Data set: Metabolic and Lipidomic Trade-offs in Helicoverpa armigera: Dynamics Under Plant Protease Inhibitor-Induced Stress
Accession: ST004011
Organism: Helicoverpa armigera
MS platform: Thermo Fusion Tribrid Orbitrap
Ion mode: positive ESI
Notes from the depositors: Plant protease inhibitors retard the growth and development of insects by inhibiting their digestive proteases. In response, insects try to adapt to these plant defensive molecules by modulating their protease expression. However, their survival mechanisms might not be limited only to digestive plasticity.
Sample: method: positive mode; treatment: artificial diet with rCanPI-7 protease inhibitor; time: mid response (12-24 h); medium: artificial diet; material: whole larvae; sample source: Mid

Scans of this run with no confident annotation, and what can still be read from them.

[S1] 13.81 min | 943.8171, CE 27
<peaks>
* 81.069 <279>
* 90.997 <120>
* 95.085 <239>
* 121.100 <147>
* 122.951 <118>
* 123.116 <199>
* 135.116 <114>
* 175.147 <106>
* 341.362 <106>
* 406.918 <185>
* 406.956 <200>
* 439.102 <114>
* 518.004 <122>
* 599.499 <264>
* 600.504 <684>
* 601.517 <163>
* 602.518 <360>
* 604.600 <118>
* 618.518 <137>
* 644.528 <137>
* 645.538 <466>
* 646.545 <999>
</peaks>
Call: Tentative composition C59H108NO7+. Likely class: Glycerolipids. What was isolated is the M+1 isotope of that ion. (p = 0.85)

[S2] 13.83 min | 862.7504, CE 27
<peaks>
* 81.069 <248> (C6H9+)
* 83.085 <132> (C6H11+)
* 95.085 <350> (C7H11+)
* 97.101 <132> (C7H13+)
* 109.101 <252> (C8H13+)
* 121.100 <162> (C9H13+)
* 123.116 <161> (C9H15+)
* 135.116 <197> (C10H15+)
* 261.219 <169> (C18H29O+)
* 277.214 <173> (C18H29O2+)
* 279.230 <210> (C18H31O2+)
* 313.271 <116> (C19H37O3+)
* 547.469 <378> (C35H63O4+)
* 549.484 <999> (C35H65O4+)
* 551.500 <218> (C35H67O4+)
* 563.463 <423> (C35H63O5+)
* 565.479 <192> (C35H65O5+)
* 575.500 <486> (C37H67O4+)
* 577.516 <206> (C37H69O4+)
* 589.479 <675> (C37H65O5+)
* 591.495 <157> (C37H67O5+)
* 617.510 <485> (C39H69O5+)
</peaks>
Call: Tentative composition C53H100NO7+.

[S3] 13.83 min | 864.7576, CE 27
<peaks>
* 81.069 <95> (C6H9+)
* 95.085 <141> (C7H11+)
* 97.101 <56> (C7H13+)
* 99.080 <64> (C6H11O+)
* 109.101 <107> (C8H13+)
* 121.101 <55> (C9H13+)
* 123.116 <67> (C9H15+)
* 135.116 <55> (C10H15+)
* 147.116 <88> (C11H15+)
* 165.126 <60> (C11H17O+)
* 239.236 <52> (C16H31O+)
* 243.209 <52> (C18H27+)
* 261.220 <83> (C18H29O+)
* 279.230 <204> (C18H31O2+)
* 549.483 <189> (C35H65O4+)
* 550.488 <85>
* 551.499 <636> (C35H67O4+)
* 565.478 <178> (C35H65O5+)
* 577.514 <142> (C37H69O4+)
* 590.482 <54>
* 591.494 <999> (C37H67O5+)
* 619.523 <160> (C39H71O5+)
</peaks>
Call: Tentative composition C53H102NO7+.
